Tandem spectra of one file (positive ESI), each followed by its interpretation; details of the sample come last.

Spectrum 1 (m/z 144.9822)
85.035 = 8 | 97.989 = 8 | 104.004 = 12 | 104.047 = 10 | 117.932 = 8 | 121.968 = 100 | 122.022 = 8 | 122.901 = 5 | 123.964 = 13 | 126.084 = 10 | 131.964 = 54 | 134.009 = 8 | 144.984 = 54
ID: Likely inorganic or metal-containing ion. Confidence 0.80. Retention 7.3 min.

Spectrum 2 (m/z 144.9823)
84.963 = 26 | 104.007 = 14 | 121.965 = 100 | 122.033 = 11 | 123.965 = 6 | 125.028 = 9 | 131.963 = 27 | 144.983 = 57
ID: Likely inorganic or metal-containing ion. Confidence 0.80. Retention 7.4 min.

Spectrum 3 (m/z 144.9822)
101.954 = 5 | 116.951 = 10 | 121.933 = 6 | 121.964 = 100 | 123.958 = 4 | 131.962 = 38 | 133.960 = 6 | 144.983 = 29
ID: Likely inorganic or metal-containing ion. Confidence 0.80. Retention 7.4 min.

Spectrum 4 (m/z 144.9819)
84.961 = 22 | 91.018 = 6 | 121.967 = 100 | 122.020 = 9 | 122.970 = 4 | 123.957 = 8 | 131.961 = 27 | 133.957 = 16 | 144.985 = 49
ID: Likely inorganic or metal-containing ion. Confidence 0.80. Retention 7.5 min.

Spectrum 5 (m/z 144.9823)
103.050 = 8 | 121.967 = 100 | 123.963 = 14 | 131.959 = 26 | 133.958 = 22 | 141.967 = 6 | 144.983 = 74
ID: Likely inorganic or metal-containing ion. Confidence 0.80. Retention 7.5 min.

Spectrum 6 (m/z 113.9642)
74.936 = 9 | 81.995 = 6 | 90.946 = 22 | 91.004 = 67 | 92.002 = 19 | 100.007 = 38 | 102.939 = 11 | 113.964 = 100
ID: Likely inorganic or metal-containing ion. This scan alone may not settle the call. Confidence 0.67. Retention 7.5 min.

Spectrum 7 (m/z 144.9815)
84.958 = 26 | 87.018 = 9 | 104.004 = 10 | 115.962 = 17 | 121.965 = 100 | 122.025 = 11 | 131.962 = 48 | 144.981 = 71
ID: Likely inorganic or metal-containing ion. Confidence 0.80. Retention 7.6 min.

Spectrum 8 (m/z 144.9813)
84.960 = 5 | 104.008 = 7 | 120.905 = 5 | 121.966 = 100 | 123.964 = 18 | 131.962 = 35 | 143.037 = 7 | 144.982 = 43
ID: Likely inorganic or metal-containing ion. Confidence 0.80. Retention 7.6 min.

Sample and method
MS platform: maXis 4G
Preparation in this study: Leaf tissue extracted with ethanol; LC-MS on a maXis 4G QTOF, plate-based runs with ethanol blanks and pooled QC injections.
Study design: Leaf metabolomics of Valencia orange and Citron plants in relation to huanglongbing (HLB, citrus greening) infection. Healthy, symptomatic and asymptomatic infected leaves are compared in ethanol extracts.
Run type: pooled QC
Project: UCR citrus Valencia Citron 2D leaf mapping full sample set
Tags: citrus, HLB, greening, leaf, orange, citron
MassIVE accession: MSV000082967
